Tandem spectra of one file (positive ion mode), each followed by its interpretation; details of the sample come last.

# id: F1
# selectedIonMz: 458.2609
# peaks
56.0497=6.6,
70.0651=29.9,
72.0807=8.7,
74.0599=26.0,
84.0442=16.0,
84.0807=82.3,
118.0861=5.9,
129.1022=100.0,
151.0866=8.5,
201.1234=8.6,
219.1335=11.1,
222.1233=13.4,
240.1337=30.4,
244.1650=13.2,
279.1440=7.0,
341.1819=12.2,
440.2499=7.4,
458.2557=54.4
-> Tentative formulas, best first: C20H36N5O7+, score 0.60. The first would be C20H35N5O7 as [M+H]+. Assuming C20H36N5O7+: assigned ions: 440.2499 C20H34N5O6+, 341.1819 C15H25N4O5+, 244.1650 C11H22N3O3+, 240.1337 C11H18N3O3+, 222.1233 C11H16N3O2+, 219.1335 C9H19N2O4+, 201.1234 C9H17N2O3+, 151.0866 C8H11N2O+, 129.1022 C6H13N2O+, 118.0861 C5H12NO2+, 84.0807 C5H10N+, 84.0442 C4H6NO+, 74.0599 C3H8NO+, 72.0807 C4H10N+, 70.0651 C4H8N+, 56.0497 C3H6N+. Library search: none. Retention time: 2.9 min.

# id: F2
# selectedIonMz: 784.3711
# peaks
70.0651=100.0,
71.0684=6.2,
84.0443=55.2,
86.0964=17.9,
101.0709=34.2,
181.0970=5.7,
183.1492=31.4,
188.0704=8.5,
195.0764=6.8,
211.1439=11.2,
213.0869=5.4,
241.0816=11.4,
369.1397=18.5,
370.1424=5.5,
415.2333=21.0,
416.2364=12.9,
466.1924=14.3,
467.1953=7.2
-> C37H51N8O11+; most likely C37H50N8O11 as [M+H]+. No structure assigned. What was isolated is the M+1 isotope of that ion. (p = 0.84). Retention time: 4.6 min.

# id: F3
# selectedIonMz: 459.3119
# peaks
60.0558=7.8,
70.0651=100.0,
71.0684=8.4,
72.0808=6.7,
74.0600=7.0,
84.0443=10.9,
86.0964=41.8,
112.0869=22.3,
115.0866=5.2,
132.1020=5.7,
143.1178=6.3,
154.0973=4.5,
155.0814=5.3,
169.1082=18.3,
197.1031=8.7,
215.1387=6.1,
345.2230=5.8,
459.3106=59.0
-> Small ions: 169.1082 C7H13N4O+, 155.0814 C7H11N2O2+, 143.1178 C7H15N2O+, 132.1020 C6H14NO2+, 115.0866 C5H11N2O+, 112.0869 C5H10N3+, 86.0964 C5H12N+, 84.0443 C4H6NO+, 74.0600 C3H8NO+, 72.0808 C4H10N+, 70.0651 C4H8N+. Formula: undetermined. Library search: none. Retention time: 3.7 min.

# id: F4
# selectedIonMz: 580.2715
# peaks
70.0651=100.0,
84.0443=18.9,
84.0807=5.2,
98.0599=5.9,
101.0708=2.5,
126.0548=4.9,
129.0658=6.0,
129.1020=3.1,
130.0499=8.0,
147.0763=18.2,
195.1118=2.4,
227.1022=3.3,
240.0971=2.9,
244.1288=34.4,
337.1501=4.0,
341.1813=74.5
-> Small ions: 147.0763 C5H11N2O3+, 130.0499 C5H8NO3+, 129.0658 C5H9N2O2+, 98.0599 C5H8NO+, 84.0807 C5H10N+, 84.0443 C4H6NO+, 70.0651 C4H8N+. Tentative formulas, best first: C24H42N3O13+, score 0.21. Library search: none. Retention time: 3.1 min.

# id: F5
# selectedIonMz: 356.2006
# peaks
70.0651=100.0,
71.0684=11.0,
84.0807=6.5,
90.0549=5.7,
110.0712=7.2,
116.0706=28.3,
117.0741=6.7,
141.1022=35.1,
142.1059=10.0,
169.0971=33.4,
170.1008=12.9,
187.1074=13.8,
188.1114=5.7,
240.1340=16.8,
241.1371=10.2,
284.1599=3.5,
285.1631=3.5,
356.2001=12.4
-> Likely CC(N)C(=O)N1CCCC1C(=O)NC(C)C(=O)N1CCCC1C(=O)O or a close isomer (C16H26N4O5, [M+H]+). Class: Polypeptides. What was isolated is the M+1 isotope of that ion. (p = 0.71). Retention time: 2.8 min.

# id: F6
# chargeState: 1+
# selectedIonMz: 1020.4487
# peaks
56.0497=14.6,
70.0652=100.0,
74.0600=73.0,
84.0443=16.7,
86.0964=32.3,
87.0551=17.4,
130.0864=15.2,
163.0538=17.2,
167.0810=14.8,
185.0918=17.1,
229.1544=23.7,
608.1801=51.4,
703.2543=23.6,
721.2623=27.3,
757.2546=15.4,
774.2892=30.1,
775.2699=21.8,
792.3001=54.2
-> Small ions: 130.0864 C6H12NO2+, 87.0551 C3H7N2O+, 86.0964 C5H12N+, 84.0443 C4H6NO+, 74.0600 C3H8NO+, 70.0652 C4H8N+, 56.0497 C3H6N+. Formula: undetermined. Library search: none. Retention time: 4.3 min.

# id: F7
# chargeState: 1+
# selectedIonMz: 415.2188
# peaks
56.0497=13.3 "C3H6N+",
70.0651=11.5 "C4H8N+",
74.0600=45.9 "C3H8NO+",
84.0443=48.4 "C4H6NO+",
86.0963=86.2 "C5H12N+",
102.0550=20.5 "C4H8NO2+",
120.0655=100.0 "C4H10NO3+",
129.0658=3.8,
130.0499=27.7 "C5H8NO3+",
141.0658=5.2 "C6H9N2O2+",
145.0972=3.5,
173.0919=53.7 "C7H13N2O3+",
191.1025=51.4 "C7H15N2O4+",
197.1284=38.7 "C10H17N2O2+",
225.1231=9.1 "C11H17N2O3+",
268.1653=15.2 "C13H22N3O3+",
296.1603=20.5 "C14H22N3O4+",
397.2073=60.2 "C18H29N4O6+"
-> C18H31N4O7+; most likely C18H30N4O7 as [M+H]+. No structure assigned. (p = 0.90). Retention time: 3.8 min.

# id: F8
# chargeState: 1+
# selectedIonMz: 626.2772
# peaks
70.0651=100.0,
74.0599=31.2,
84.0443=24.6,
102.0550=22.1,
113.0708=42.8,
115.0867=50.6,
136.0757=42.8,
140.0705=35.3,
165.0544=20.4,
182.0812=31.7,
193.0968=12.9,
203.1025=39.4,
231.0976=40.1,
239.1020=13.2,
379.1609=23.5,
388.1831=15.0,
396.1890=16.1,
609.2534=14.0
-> Tentative formulas, best first: C25H44N3O15+, score 0.66; C26H48N3O10S2+, score 0.14. The first would be C25H43N3O15 as [M+H]+. Assuming C25H44N3O15+: peaks explained: 379.1609 C16H27O10+, 239.1020 C11H15N2O4+, 231.0976 C9H15N2O5+, 203.1025 C8H15N2O4+, 193.0968 C10H13N2O2+, 182.0812 C9H12NO3+, 165.0544 C9H9O3+, 140.0705 C7H10NO2+, 136.0757 C8H10NO+, 115.0867 C5H11N2O+, 113.0708 C5H9N2O+, 102.0550 C4H8NO2+, 84.0443 C4H6NO+, 74.0599 C3H8NO+, 70.0651 C4H8N+. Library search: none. Retention time: 2.8 min.

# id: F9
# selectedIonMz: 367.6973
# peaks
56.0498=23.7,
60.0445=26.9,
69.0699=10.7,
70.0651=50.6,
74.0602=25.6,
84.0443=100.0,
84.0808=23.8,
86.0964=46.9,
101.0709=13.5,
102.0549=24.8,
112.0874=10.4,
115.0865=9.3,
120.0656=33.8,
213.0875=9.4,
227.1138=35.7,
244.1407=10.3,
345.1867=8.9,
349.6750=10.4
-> Small ions: 120.0656 C4H10NO3+, 115.0865 C5H11N2O+, 102.0549 C4H8NO2+, 101.0709 C4H9N2O+, 86.0964 C5H12N+, 84.0808 C5H10N+, 84.0443 C4H6NO+, 74.0602 C3H8NO+, 70.0651 C4H8N+, 69.0699 C5H9+, 60.0445 C2H6NO+, 56.0498 C3H6N+. Formula: undetermined. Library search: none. Retention time: 3.0 min.

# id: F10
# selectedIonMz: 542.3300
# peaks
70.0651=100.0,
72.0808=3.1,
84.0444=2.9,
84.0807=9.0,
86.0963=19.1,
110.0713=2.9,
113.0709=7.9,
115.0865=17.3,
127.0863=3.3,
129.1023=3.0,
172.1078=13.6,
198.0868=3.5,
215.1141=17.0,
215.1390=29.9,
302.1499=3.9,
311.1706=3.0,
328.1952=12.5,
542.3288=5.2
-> Small ions: 172.1078 C7H14N3O2+, 115.0865 C5H11N2O+, 113.0709 C5H9N2O+, 86.0963 C5H12N+, 84.0807 C5H10N+, 70.0651 C4H8N+. Formula: undetermined. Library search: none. Retention time: 3.9 min.

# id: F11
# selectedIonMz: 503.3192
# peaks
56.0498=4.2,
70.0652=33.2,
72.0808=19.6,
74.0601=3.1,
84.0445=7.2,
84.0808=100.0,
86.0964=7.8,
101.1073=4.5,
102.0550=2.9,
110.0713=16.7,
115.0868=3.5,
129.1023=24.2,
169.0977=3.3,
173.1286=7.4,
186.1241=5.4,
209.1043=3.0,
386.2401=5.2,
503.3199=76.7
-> Small ions: 173.1286 C8H17N2O2+, 129.1023 C6H13N2O+, 110.0713 C5H8N3+, 86.0964 C5H12N+, 84.0808 C5H10N+, 84.0445 C4H6NO+, 72.0808 C4H10N+, 70.0652 C4H8N+. Tentative formulas, best first: C22H43N6O7+, score 0.44. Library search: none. Retention time: 3.0 min.

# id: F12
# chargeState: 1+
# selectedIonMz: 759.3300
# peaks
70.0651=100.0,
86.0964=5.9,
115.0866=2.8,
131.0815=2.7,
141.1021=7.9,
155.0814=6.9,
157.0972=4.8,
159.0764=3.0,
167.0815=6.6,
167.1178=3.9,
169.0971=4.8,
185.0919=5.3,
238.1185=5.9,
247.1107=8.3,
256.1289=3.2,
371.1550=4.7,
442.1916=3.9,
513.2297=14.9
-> Small ions: 167.0815 C8H11N2O2+, 155.0814 C7H11N2O2+, 141.1021 C7H13N2O+, 86.0964 C5H12N+, 70.0651 C4H8N+. Tentative formulas, best first: C33H51N4O16+, score 0.11. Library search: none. Retention time: 3.6 min.

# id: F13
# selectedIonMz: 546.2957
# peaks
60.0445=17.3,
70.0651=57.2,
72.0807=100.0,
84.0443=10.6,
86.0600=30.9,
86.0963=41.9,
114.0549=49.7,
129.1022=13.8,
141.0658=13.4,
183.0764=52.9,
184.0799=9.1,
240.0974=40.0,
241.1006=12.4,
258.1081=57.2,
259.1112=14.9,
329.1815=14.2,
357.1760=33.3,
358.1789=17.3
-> C23H41N6O9+; most likely C23H40N6O9 as [M+H]+. No structure assigned. What was isolated is the M+1 isotope of that ion. (p = 0.79). Retention time: 4.0 min.

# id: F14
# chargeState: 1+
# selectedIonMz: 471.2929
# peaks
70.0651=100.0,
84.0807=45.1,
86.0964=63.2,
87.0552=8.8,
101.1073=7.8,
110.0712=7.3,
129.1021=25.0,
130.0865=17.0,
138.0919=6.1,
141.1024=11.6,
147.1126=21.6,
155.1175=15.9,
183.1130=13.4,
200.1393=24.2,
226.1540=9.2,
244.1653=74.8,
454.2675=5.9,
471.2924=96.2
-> Tentative formulas, best first: C21H39N6O6+, score 0.57. The first would be C21H38N6O6 as [M+H]+. Assuming C21H39N6O6+: fragments: 454.2675 C21H36N5O6+, 244.1653 C11H22N3O3+, 226.1540 C11H20N3O2+, 200.1393 C9H18N3O2+, 183.1130 C9H15N2O2+, 155.1175 C8H15N2O+, 147.1126 C6H15N2O2+, 141.1024 C7H13N2O+, 138.0919 C8H12NO+, 130.0865 C6H12NO2+, 129.1021 C6H13N2O+, 110.0712 C5H8N3+, 101.1073 C5H13N2+, 87.0552 C3H7N2O+, 86.0964 C5H12N+, 84.0807 C5H10N+, 70.0651 C4H8N+. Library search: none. Retention time: 2.7 min.

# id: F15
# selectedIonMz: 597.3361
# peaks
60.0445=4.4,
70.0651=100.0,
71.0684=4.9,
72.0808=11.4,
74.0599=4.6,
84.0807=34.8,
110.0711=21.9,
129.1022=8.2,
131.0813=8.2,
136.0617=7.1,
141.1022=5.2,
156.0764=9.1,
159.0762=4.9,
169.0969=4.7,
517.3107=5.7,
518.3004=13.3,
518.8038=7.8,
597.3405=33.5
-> Small ions: 156.0764 C6H10N3O2+, 141.1022 C7H13N2O+, 136.0617 C5H6N5+, 131.0813 C5H11N2O2+, 129.1022 C6H13N2O+, 110.0711 C5H8N3+, 84.0807 C5H10N+, 72.0808 C4H10N+, 70.0651 C4H8N+. Formula: undetermined. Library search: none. Retention time: 2.9 min.

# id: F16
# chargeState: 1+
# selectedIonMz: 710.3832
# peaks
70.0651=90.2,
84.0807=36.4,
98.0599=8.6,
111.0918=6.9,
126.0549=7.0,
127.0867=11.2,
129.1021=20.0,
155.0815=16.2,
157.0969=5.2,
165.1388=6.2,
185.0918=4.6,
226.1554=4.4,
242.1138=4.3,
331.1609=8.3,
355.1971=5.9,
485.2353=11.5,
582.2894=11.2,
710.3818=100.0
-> Small ions: 165.1388 C10H17N2+, 157.0969 C7H13N2O2+, 155.0815 C7H11N2O2+, 129.1021 C6H13N2O+, 127.0867 C6H11N2O+, 126.0549 C6H8NO2+, 111.0918 C6H11N2+, 98.0599 C5H8NO+, 84.0807 C5H10N+, 70.0651 C4H8N+. Formula: undetermined. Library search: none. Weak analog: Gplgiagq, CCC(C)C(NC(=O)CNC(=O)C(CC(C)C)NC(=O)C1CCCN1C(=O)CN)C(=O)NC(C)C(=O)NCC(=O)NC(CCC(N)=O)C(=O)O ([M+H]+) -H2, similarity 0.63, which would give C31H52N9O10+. Retention time: 2.9 min.

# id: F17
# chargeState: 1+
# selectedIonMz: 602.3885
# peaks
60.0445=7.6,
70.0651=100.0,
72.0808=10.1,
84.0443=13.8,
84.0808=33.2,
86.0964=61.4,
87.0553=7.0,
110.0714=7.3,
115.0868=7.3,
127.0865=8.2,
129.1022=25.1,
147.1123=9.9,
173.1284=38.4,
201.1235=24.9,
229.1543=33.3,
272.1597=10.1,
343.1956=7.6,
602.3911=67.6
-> Small ions: 173.1284 C8H17N2O2+, 147.1123 C6H15N2O2+, 129.1022 C6H13N2O+, 127.0865 C6H11N2O+, 115.0868 C5H11N2O+, 110.0714 C5H8N3+, 87.0553 C3H7N2O+, 86.0964 C5H12N+, 84.0808 C5H10N+, 84.0443 C4H6NO+, 72.0808 C4H10N+, 70.0651 C4H8N+, 60.0445 C2H6NO+. Formula: undetermined. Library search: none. Retention time: 3.6 min.

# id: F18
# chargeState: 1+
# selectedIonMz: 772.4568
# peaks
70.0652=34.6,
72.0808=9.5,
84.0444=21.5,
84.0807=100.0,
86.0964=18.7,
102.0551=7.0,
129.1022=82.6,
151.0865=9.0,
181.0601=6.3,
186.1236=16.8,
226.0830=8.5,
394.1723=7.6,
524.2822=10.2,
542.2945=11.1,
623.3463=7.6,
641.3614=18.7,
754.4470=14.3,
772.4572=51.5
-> Precursor loses H2O to 754.4470. Small ions: 151.0865 C8H11N2O+, 129.1022 C6H13N2O+, 102.0551 C4H8NO2+, 86.0964 C5H12N+, 84.0807 C5H10N+, 84.0444 C4H6NO+, 72.0808 C4H10N+, 70.0652 C4H8N+. Formula: undetermined. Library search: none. Retention time: 4.0 min.

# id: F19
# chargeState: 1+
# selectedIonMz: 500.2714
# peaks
56.0497=4.4 "C3H6N+",
70.0651=45.2 "C4H8N+",
72.0808=4.5 "C4H10N+",
84.0443=33.1 "C4H6NO+",
84.0807=100.0 "C5H10N+",
86.0964=21.0 "C5H12N+",
102.0549=7.0 "C4H8NO2+",
129.1022=86.9 "C6H13N2O+",
130.0499=8.6 "C5H8NO3+",
136.0756=5.7 "C8H10NO+",
147.0762=10.3 "C5H11N2O3+",
167.0814=3.7,
240.1340=4.1 "C11H18N3O3+",
260.1608=3.2,
260.1968=5.5 "C12H26N3O3+",
279.1334=7.5 "C14H19N2O4+",
387.1848=4.2,
500.2713=73.3 "precursor"
-> Tentative composition C22H38N5O8+. (p = 0.79). Retention time: 3.5 min.

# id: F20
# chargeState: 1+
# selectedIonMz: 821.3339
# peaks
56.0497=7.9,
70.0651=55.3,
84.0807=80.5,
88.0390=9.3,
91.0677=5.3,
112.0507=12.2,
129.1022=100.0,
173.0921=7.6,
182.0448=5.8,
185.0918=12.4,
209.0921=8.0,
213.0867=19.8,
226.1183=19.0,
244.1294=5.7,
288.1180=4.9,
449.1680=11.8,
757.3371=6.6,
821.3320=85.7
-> Small ions: 173.0921 C7H13N2O3+, 129.1022 C6H13N2O+, 112.0507 C4H6N3O+, 88.0390 C3H6NO2+, 84.0807 C5H10N+, 70.0651 C4H8N+, 56.0497 C3H6N+. Formula: undetermined. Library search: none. Retention time: 2.9 min.

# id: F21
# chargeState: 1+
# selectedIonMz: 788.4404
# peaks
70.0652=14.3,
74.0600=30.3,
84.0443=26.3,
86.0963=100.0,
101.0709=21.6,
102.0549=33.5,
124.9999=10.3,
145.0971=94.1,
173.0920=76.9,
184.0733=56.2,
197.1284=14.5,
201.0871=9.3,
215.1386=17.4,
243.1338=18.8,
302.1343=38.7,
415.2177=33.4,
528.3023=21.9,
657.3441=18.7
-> Small ions: 173.0920 C7H13N2O3+, 145.0971 C6H13N2O2+, 102.0549 C4H8NO2+, 101.0709 C4H9N2O+, 86.0963 C5H12N+, 84.0443 C4H6NO+, 74.0600 C3H8NO+, 70.0652 C4H8N+. Formula: undetermined. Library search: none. Retention time: 4.7 min.

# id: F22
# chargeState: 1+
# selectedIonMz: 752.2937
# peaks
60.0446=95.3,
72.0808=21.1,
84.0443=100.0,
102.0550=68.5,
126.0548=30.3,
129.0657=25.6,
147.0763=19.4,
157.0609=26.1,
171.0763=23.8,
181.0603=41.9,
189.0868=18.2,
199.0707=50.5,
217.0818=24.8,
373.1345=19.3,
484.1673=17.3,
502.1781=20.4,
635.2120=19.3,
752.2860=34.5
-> Small ions: 171.0763 C7H11N2O3+, 157.0609 C6H9N2O3+, 147.0763 C5H11N2O3+, 129.0657 C5H9N2O2+, 126.0548 C6H8NO2+, 102.0550 C4H8NO2+, 84.0443 C4H6NO+, 72.0808 C4H10N+, 60.0446 C2H6NO+. Formula: undetermined. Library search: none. Retention time: 2.8 min.

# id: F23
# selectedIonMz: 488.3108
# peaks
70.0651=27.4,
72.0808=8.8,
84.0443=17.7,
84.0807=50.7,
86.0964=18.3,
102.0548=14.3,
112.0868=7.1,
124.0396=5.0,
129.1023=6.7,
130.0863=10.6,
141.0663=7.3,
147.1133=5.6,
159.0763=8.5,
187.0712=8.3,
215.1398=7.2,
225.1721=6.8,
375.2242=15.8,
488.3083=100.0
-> Small ions: 159.0763 C6H11N2O3+, 141.0663 C6H9N2O2+, 130.0863 C6H12NO2+, 129.1023 C6H13N2O+, 124.0396 C6H6NO2+, 112.0868 C5H10N3+, 102.0548 C4H8NO2+, 86.0964 C5H12N+, 84.0807 C5H10N+, 84.0443 C4H6NO+, 72.0808 C4H10N+, 70.0651 C4H8N+. Tentative formulas, best first: C27H42N3O5+, score 0.43. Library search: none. Retention time: 2.7 min.

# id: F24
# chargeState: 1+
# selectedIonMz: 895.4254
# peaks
70.0651=100.0 "C4H8N+",
84.0442=5.6 "C4H6NO+",
101.0709=5.1 "C4H9N2O+",
115.0866=8.0 "C5H11N2O+",
127.0866=40.3 "C6H11N2O+",
147.0764=5.2 "C5H11N2O3+",
155.0813=10.8 "C7H11N2O2+",
168.0760=2.7,
169.0607=2.5,
226.1183=6.3 "C10H16N3O3+",
244.1284=8.9 "C10H18N3O4+",
283.1411=2.7,
300.1682=2.8,
380.1897=3.1,
565.2723=3.7,
634.2925=3.5,
652.3027=8.3,
895.4269=44.7 "precursor"
-> Tentative composition C37H59N12O14+. (p = 0.62). Retention time: 2.8 min.

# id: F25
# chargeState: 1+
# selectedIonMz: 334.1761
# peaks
70.0651=100.0 "C4H8N+",
103.0542=2.0,
120.0808=36.2 "C8H10N+",
187.1076=56.2 "C8H15N2O3+",
217.1335=9.3 "C13H17N2O+",
245.1283=9.9 "C14H17N2O2+",
334.1757=16.9 "precursor"
-> Likely Phe-Pro-Ala, CC(NC(=O)C1CCCN1C(=O)C(N)Cc1ccccc1)C(=O)O or a close isomer (C17H23N3O4, [M+H]+). (p = 0.76). Retention time: 3.6 min.
Chance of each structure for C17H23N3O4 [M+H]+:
  0.76 Phe-Pro-Ala, CC(NC(=O)C1CCCN1C(=O)C(N)Cc1ccccc1)C(=O)O
  0.24 other

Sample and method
Species: Homo sapiens
Acquired on: Q Exactive
Clinical group: cystic fibrosis
Treatment: before Trikafta
Dataset: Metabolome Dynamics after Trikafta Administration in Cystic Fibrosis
